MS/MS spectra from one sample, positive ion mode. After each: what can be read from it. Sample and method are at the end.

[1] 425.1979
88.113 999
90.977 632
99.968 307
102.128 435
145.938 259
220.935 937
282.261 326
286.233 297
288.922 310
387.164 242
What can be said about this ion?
Low-mass fragments fit 102.128 C6H16N+, 88.113 C5H14N+. The spectrum may be mixed. tR 0.5 min. Energy setting: 25.

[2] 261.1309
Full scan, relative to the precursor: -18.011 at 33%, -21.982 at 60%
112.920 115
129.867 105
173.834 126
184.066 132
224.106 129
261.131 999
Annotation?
Best ion formula, uncertain: C10H22NaO6+. Another ion of the same compound would help confirm this. tR 0.5 min. Energy setting: 25.

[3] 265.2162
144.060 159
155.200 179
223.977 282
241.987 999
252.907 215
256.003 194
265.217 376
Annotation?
The ion is C17H29O2+. Another ion of the same compound would help confirm this. The spectrum may be mixed. tR 0.7 min. Energy setting: 25.

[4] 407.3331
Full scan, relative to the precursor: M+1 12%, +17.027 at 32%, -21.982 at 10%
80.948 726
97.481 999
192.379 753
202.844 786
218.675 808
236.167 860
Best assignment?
Best ion formula, uncertain: C23H45NNaO3+. What was isolated is the M+1 isotope of that ion. tR 0.7 min. Energy setting: 25.

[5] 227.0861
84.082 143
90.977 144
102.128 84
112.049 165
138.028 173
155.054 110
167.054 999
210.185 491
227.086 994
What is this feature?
Likely siloxane background ion. Confidence 0.95. tR 0.8 min. Energy setting: 25.

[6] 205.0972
85.029 381 C4H5O2+
86.032 251
144.081 64 C10H10N+
145.050 59
146.061 288 C9H8NO+
159.092 57 C10H11N2+ tryptophan immonium
188.071 999 C11H10NO2+
What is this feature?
[M+H]+ of C11H12N2O2, probably Tryptophan, NC(Cc1c[nH]c2ccccc12)C(=O)O. Confidence 0.86. tR 0.8 min. Energy setting: 25.
Ranked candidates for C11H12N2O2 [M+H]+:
  Tryptophan, NC(Cc1c[nH]c2ccccc12)C(=O)O: 86%
  not listed: 14%

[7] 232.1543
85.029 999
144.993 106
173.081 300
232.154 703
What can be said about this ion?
Losses from the precursor: C3H9N to 173.081. Tentative formulas, best first: C11H22NO4+ (73% of fragment height). If C11H22NO4+: peaks explained: 173.081 C8H13O4+, 85.029 C4H5O2+. The spectrum may be mixed. tR 0.8 min. Energy setting: 25.

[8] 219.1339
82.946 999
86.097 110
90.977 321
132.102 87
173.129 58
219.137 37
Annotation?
C9H19N2O4+; most likely C9H18N2O4 as [M+H]+. No structure assigned. Much of the strong signal is not assigned to this ion. The spectrum may be mixed. tR 0.8 min. Energy setting: 25.

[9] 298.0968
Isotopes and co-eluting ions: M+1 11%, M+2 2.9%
104.107 42
136.062 999 C5H6N5+ protonated adenine
145.032 34
162.050 571
163.042 30
169.986 152
298.097 80 C11H16N5O3S+ (precursor)
Annotation?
[M+H]+ of C11H15N5O3S, probably 5'-methylthioadenosine, CSCC1OC(n2cnc3c(N)ncnc32)C(O)C1O. Confidence 0.88. tR 0.8 min. Energy setting: 25.
Ranked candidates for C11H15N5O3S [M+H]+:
  5'-methylthioadenosine, CSCC1OC(n2cnc3c(N)ncnc32)C(O)C1O: 88%
  not listed: 12%

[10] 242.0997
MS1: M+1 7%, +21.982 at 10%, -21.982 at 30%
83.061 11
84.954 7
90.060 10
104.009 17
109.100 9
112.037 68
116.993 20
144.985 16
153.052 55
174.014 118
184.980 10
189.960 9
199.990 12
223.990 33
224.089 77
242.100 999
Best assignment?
The ion is C9H17NNaO5+. tR 0.8 min. Energy setting: 25.

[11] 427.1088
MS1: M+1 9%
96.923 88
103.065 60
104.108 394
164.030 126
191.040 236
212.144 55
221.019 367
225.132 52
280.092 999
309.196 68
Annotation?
Low-mass fragments fit 104.108 C5H14NO+. Tentative formulas, best first: C19H24ClN2O5S+ (82% of fragment height). tR 0.8 min. Energy setting: 25.

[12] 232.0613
85.029 999 C4H5O2+
164.029 138
173.081 306
What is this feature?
Best ion formula, uncertain: C7H15NNaO4S+. Another ion of the same compound would help confirm this. Confidence 0.78. The spectrum may be mixed. tR 0.8 min. Energy setting: 25.

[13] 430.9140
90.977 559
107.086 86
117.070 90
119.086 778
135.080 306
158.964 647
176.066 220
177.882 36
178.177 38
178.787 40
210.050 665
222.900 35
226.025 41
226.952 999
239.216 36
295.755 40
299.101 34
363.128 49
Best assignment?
Low-mass fragments fit 119.086 C9H11+, 117.070 C9H9+, 107.086 C8H11+. tR 0.8 min. Energy setting: 25.

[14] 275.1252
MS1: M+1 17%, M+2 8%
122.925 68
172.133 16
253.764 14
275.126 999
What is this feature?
Best ion formula, uncertain: C11H24KO5+. Another ion of the same compound would help confirm this. tR 0.9 min. Energy setting: 25.

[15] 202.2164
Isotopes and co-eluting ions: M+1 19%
85.102 10 C6H13+
102.092 9 C5H12NO+
184.206 40 C12H26N+
202.217 999 C12H28NO+ (precursor)
Identity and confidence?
The ion is C12H28NO+. This scan alone may not settle the call. Confidence 0.97. tR 0.9 min. Energy setting: 25.

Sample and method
Source: Homo sapiens
Instrument: Thermo Q Exactive Orbitrap
Sample: a blank or control run
Run details: material: renal cancer cells; strain: RCC4; extract: methanol-chloroform lipid extraction; genotype: control shRNA (shNC); medium: DMEM with 10% fetal bovine serum; method: positive ion mode
Data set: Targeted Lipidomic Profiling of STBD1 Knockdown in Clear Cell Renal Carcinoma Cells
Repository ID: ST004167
